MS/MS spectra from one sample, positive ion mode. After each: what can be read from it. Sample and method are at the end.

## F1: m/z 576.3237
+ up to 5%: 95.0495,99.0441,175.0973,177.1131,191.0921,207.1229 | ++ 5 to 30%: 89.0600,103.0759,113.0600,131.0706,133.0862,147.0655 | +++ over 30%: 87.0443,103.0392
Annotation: Tentatively CC(=O)OCCOCCOCCOCCOCCOCCOCCOCCOCCOCCOCC(=O)O (C24H46O14, [M+NH4]+). Likely class: Carboxylic acids and derivatives. tR 260 s.
Candidates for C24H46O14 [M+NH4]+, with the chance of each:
- CC(=O)OCCOCCOCCOCCOCCOCCOCCOCCOCCOCCOCC(=O)O 51%
- O=CCOCCOCCOCCOCCOCCOCCOCCOCCOCCOCCOCC(=O)O 6%
- none of these 43%
Fragment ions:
- 177.1131 = C8H17O4+
- 147.0655 = C6H11O4+
- 131.0706 = C6H11O3+
- 113.0600 = C6H9O2+
- 103.0759 = C5H11O2+
- 103.0392 = C4H7O3+
- 95.0495 = C6H7O+
- 89.0600 = C4H9O2+
- 87.0443 = C4H7O2+

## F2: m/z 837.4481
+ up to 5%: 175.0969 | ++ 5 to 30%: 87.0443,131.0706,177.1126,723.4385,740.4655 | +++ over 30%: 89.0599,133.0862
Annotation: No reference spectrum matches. No formula scored well. By mass alone: 131.0706 C6H11O3+, 89.0599 C4H9O2+, 87.0443 C4H7O2+. tR 277 s.

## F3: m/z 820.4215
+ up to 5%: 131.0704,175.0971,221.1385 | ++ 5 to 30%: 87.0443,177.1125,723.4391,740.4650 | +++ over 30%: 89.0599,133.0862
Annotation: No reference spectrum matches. No formula scored well. By mass alone: 89.0599 C4H9O2+, 87.0443 C4H7O2+. tR 277 s.

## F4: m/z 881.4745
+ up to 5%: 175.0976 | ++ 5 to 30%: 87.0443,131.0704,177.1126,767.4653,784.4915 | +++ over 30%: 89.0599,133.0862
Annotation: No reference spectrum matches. No formula scored well. By mass alone: 131.0704 C6H11O3+, 89.0599 C4H9O2+, 87.0443 C4H7O2+. tR 284 s.

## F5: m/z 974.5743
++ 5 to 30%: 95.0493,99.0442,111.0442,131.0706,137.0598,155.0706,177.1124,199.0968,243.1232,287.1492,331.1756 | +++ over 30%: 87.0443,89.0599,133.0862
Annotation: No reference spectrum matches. No formula scored well. By mass alone: 155.0706 C8H11O3+, 137.0598 C8H9O2+, 131.0706 C6H11O3+, 111.0442 C6H7O2+, 99.0442 C5H7O2+, 95.0493 C6H7O+, 89.0599 C4H9O2+, 87.0443 C4H7O2+. tR 298 s.

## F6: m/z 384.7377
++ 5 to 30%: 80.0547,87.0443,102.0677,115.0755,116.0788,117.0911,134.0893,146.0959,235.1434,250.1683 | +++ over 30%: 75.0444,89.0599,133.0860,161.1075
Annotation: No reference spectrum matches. No formula scored well. By mass alone: 161.1075 C10H13N2+, 117.0911 C6H13O2+, 115.0755 C6H11O2+, 89.0599 C4H9O2+, 87.0443 C4H7O2+, 75.0444 C3H7O2+. tR 306 s.

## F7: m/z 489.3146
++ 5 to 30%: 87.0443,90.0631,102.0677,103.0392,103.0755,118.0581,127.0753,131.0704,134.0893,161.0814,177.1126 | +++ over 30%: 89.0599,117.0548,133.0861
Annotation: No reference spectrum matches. No formula scored well. By mass alone: 161.0814 C7H13O4+, 131.0704 C6H11O3+, 127.0753 C7H11O2+, 117.0548 C5H9O3+, 103.0755 C5H11O2+, 103.0392 C4H7O3+, 89.0599 C4H9O2+, 87.0443 C4H7O2+. tR 307 s.

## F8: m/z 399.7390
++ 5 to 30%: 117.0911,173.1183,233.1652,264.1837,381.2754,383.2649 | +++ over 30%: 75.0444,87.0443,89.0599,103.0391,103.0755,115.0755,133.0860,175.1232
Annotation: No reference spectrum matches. No formula scored well. By mass alone: 117.0911 C6H13O2+, 115.0755 C6H11O2+, 103.0755 C5H11O2+, 103.0391 C4H7O3+, 89.0599 C4H9O2+, 87.0443 C4H7O2+, 75.0444 C3H7O2+. tR 311 s.

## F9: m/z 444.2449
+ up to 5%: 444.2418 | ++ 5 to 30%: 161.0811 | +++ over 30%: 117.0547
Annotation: C18H38NO11+; most likely C18H34O11 as [M+NH4]+. No structure assigned. Likely class: Carboxylic acids and derivatives. tR 314 s.
Candidates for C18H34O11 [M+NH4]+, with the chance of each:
- COC(=O)COCCOCCOCCOCCOCCOCCOCC(=O)OC 45%
- O=C(O)CCOCCOCCOCCOCCOCCOCCOCCC(=O)O 16%
- none of these 39%
Fragment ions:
- 444.2418 = precursor
- 161.0811 = C7H13O4+
- 117.0547 = C5H9O3+

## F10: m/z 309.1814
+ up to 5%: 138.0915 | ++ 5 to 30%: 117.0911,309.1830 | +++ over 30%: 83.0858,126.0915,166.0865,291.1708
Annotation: The ion is C16H25N2O4+. This scan alone may not settle the call. tR 314 s.
Fragment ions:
- 309.1830 = precursor
- 291.1708 = C16H23N2O3+ (H2O lost)
- 166.0865 = C9H12NO2+
- 138.0915 = C8H12NO+
- 126.0915 = C7H12NO+
- 117.0911 = C6H13O2+
- 83.0858 = C6H11+

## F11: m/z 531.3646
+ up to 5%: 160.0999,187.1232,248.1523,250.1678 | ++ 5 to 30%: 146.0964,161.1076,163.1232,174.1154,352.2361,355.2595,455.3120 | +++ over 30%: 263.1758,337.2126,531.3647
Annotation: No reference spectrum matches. Ranked ion formulas (unconfirmed): C27H51N2O8+ (score 0.34, explains 89%). By mass alone: 163.1232 C10H15N2+, 161.1076 C10H13N2+, 146.0964 C10H12N+. tR 317 s.

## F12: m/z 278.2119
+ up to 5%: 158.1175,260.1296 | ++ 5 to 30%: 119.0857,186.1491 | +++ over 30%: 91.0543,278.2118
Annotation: C17H28NO2+; most likely C17H28NO2 as [M]+. No structure assigned. tR 318 s.
Candidates, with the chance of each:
- C[N+](C)(CCCCCCCC(=O)O)Cc1ccccc1 as [M]+ (in silico) 18%
- 10-(benzylamino)decanoic acid, O=C(O)CCCCCCCCCNCc1ccccc1 as [M+H]+ 4%
- none of these 78%
Fragment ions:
- 278.2118 = precursor
- 186.1491 = C10H20NO2+ (C7H8 lost)
- 119.0857 = C9H11+
- 91.0543 = C7H7+

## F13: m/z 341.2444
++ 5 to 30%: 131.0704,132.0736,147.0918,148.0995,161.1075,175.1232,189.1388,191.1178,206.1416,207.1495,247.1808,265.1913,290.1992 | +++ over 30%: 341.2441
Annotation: C18H33N2O4+; most likely C18H32N2O4 as [M+H]+. No structure assigned. tR 331 s.
Candidates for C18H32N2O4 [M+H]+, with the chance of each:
- CC(O)CN(CC(C)O)c1cccc(N(CC(C)O)CC(C)O)c1 29%
- CC(O)CN(CC(C)O)c1ccc(N(CC(C)O)CC(C)O)cc1 5%
- none of these 66%
Fragment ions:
- 341.2441 = precursor
- 290.1992 = C17H26N2O2+•
- 265.1913 = C15H25N2O2+ (C3H8O2 lost)
- 247.1808 = C15H23N2O+ (C3H10O3 lost)
- 207.1495 = C12H19N2O+
- 206.1416 = C12H18N2O+•
- 175.1232 = C11H15N2+
- 161.1075 = C10H13N2+
- 148.0995 = C9H12N2+•
- 147.0918 = C9H11N2+
- 131.0704 = C6H11O3+

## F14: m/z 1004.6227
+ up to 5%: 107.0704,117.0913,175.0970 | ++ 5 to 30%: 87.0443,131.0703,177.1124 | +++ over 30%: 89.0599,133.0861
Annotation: [M+NH4]+ of C44H90O23, probably OCCOCCOCCOCCOCCOCCOCCOCCOCCOCCOCCOCCOCCOCCOCCOCCOCCOCCOCCOCCOCCOCCO. tR 334 s.
Candidates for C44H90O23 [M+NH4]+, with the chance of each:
- OCCOCCOCCOCCOCCOCCOCCOCCOCCOCCOCCOCCOCCOCCOCCOCCOCCOCCOCCOCCOCCOCCO 75%
- none of these 25%
Fragment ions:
- 177.1124 = C8H17O4+
- 175.0970 = C8H15O4+
- 131.0703 = C6H11O3+
- 117.0913 = C6H13O2+
- 89.0599 = C4H9O2+
- 87.0443 = C4H7O2+

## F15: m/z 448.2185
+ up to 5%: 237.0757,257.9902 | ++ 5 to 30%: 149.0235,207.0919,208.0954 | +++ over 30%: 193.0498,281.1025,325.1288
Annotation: The ion is C20H34NO10+. Some main peaks are unassigned, so the spectrum may be mixed. tR 340 s.

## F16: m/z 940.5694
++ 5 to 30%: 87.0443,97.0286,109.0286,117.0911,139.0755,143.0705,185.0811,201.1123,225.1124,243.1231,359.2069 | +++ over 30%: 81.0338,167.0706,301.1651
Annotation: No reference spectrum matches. No formula scored well. By mass alone: 167.0706 C9H11O3+, 143.0705 C7H11O3+, 139.0755 C8H11O2+, 117.0911 C6H13O2+, 109.0286 C6H5O2+, 97.0286 C5H5O2+, 87.0443 C4H7O2+, 81.0338 C5H5O+. tR 345 s.

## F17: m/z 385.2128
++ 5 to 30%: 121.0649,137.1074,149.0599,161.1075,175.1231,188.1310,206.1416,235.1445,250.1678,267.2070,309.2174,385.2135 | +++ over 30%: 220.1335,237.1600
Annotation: Best ion formula, uncertain: C22H29N2O4+. tR 347 s.
Fragment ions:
- 385.2135 = precursor
- 237.1600 = C13H21N2O2+
- 235.1445 = C13H19N2O2+
- 220.1335 = C13H18NO2+
- 188.1310 = C12H16N2+•
- 175.1231 = C11H15N2+
- 161.1075 = C10H13N2+
- 149.0599 = C9H9O2+
- 137.1074 = C8H13N2+
- 121.0649 = C8H9O+

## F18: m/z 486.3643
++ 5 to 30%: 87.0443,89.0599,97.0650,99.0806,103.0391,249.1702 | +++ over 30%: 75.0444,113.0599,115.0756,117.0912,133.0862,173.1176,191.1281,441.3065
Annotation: Best ion formula, uncertain: C23H52NO9+. tR 348 s.
Fragment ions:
- 441.3065 = C21H45O9+ (C2H7N lost)
- 249.1702 = C12H25O5+
- 191.1281 = C9H19O4+
- 173.1176 = C9H17O3+
- 117.0912 = C6H13O2+
- 115.0756 = C6H11O2+
- 113.0599 = C6H9O2+
- 103.0391 = C4H7O3+
- 99.0806 = C6H11O+
- 97.0650 = C6H9O+
- 89.0599 = C4H9O2+
- 87.0443 = C4H7O2+
- 75.0444 = C3H7O2+

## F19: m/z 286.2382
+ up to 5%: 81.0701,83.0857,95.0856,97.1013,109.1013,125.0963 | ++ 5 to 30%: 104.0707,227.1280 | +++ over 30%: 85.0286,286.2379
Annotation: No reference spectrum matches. Ranked ion formulas (unconfirmed): C16H32NO3+ (score 0.88, explains 76%). If right, neutral C16H31NO3, [M+H]+. Under C16H32NO3+: fragment formulas: 109.1013 C8H13+, 104.0707 C4H10NO2+, 97.1013 C7H13+, 95.0856 C7H11+, 85.0286 C4H5O2+, 83.0857 C6H11+. tR 355 s.

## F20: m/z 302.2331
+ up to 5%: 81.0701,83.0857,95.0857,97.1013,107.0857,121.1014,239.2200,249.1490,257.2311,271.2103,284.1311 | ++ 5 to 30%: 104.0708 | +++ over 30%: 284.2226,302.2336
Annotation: Tentatively 3-hydroxytetradecanoyl glycine, CCCCCCCCCCCC(O)CC(=O)NCC(=O)O or a related isomer (C16H31NO4, [M+H]+). tR 356 s.
Fragment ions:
- 302.2336 = precursor
- 284.2226 = C16H30NO3+ (H2O lost)
- 104.0708 = C4H10NO2+
- 95.0857 = C7H11+
- 83.0857 = C6H11+
- 81.0701 = C6H9+

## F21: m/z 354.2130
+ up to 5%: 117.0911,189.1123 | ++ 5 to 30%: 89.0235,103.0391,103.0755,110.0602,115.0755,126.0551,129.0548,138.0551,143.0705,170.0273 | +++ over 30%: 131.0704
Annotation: C15H32NO8+; most likely C15H28O8 as [M+NH4]+. No structure assigned. This scan alone may not settle the call. tR 358 s.
Fragment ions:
- 189.1123 = C9H17O4+
- 143.0705 = C7H11O3+
- 131.0704 = C6H11O3+
- 129.0548 = C6H9O3+
- 117.0911 = C6H13O2+
- 115.0755 = C6H11O2+
- 103.0755 = C5H11O2+
- 103.0391 = C4H7O3+
- 89.0235 = C3H5O3+

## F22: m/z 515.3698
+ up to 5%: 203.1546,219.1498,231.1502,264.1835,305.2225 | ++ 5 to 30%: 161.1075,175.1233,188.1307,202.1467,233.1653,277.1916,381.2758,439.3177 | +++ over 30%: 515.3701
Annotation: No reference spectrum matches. Ranked ion formulas (unconfirmed): C27H51N2O7+ (score 0.64, explains 92%). Under C27H51N2O7+: main product ions: 439.3177 C24H43N2O5+, 381.2758 C21H37N2O4+, 277.1916 C16H25N2O2+, 233.1653 C14H21N2O+, 231.1502 C14H19N2O+, 219.1498 C13H19N2O+, 203.1546 C13H19N2+, 175.1233 C11H15N2+, 161.1075 C10H13N2+. tR 359 s.

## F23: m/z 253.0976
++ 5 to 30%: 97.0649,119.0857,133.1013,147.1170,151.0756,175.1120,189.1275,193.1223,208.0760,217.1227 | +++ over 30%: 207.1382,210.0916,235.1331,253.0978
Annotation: C15H13N2O2+; most likely C15H12N2O2 as [M+H]+. No structure assigned. tR 363 s.

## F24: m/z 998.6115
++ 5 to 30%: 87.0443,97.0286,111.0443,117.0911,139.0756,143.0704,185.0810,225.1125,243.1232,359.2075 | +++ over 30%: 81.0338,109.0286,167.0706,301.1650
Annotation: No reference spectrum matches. No formula scored well. By mass alone: 167.0706 C9H11O3+, 143.0704 C7H11O3+, 139.0756 C8H11O2+, 117.0911 C6H13O2+, 111.0443 C6H7O2+, 109.0286 C6H5O2+, 97.0286 C5H5O2+, 87.0443 C4H7O2+, 81.0338 C5H5O+. tR 374 s.

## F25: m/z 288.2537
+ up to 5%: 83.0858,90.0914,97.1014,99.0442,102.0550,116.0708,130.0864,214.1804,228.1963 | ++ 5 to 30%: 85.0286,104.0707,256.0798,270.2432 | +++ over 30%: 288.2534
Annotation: C16H34NO3+; most likely C16H33NO3 as [M+H]+. No structure assigned. tR 376 s.
Fragment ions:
- 288.2534 = precursor
- 270.2432 = C16H32NO2+ (H2O lost)
- 228.1963 = C13H26NO2+ (C3H8O lost)
- 214.1804 = C12H24NO2+ (C4H10O lost)
- 130.0864 = C6H12NO2+
- 116.0708 = C5H10NO2+
- 104.0707 = C4H10NO2+
- 102.0550 = C4H8NO2+
- 99.0442 = C5H7O2+
- 97.1014 = C7H13+
- 90.0914 = C4H12NO+
- 85.0286 = C4H5O2+
- 83.0858 = C6H11+

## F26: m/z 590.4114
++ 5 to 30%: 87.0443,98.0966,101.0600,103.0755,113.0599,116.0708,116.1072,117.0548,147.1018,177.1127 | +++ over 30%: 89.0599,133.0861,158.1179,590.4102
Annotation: The ion is C27H60NO12+. This scan alone may not settle the call. tR 377 s.
Fragment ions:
- 590.4102 = precursor
- 177.1127 = C8H17O4+
- 158.1179 = C8H16NO2+
- 147.1018 = C7H15O3+
- 117.0548 = C5H9O3+
- 113.0599 = C6H9O2+
- 103.0755 = C5H11O2+
- 101.0600 = C5H9O2+
- 89.0599 = C4H9O2+
- 87.0443 = C4H7O2+

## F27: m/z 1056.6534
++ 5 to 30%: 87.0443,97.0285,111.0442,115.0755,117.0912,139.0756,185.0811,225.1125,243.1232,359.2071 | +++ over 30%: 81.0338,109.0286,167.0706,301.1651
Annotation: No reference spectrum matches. No formula scored well. By mass alone: 167.0706 C9H11O3+, 139.0756 C8H11O2+, 117.0912 C6H13O2+, 115.0755 C6H11O2+, 111.0442 C6H7O2+, 109.0286 C6H5O2+, 97.0285 C5H5O2+, 87.0443 C4H7O2+, 81.0338 C5H5O+. tR 393 s.

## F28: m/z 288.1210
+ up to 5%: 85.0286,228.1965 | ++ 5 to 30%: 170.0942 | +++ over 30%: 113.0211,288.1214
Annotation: Likely N-(2,6-Dimethylphenyl)-N-(methoxyacetyl) alanine, COCC(=O)N(c1c(C)cccc1C)C(C)C(=O)O or a close isomer (C14H19NO4, [M+Na]+). tR 400 s.
Candidates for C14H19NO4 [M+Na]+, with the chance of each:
- N-(2,6-Dimethylphenyl)-N-(methoxyacetyl) alanine, COCC(=O)N(c1c(C)cccc1C)C(C)C(=O)O 12%
- none of these 88%
Fragment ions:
- 288.1214 = precursor
- 170.0942 = C10H13NNa+
- 113.0211 = C3H6NaO3+

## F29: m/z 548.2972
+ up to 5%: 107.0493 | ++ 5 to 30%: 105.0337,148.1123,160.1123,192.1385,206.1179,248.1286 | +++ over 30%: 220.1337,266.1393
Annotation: Tentatively N-(2,6-Dimethylphenyl)-N-(methoxyacetyl) alanine, COCC(=O)N(c1c(C)cccc1C)C(C)C(=O)O or a related isomer (C14H19NO4, [2M+NH4]+). This ion alone may not settle the call. tR 401 s.
Fragment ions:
- 266.1393 = C14H20NO4+
- 248.1286 = C14H18NO3+
- 220.1337 = C13H18NO2+
- 206.1179 = C12H16NO2+
- 192.1385 = C12H18NO+
- 160.1123 = C11H14N+
- 148.1123 = C10H14N+
- 107.0493 = C7H7O+
- 105.0337 = C7H5O+

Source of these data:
Source given for the study: environmental samples
Acquired on: Q Exactive
Material: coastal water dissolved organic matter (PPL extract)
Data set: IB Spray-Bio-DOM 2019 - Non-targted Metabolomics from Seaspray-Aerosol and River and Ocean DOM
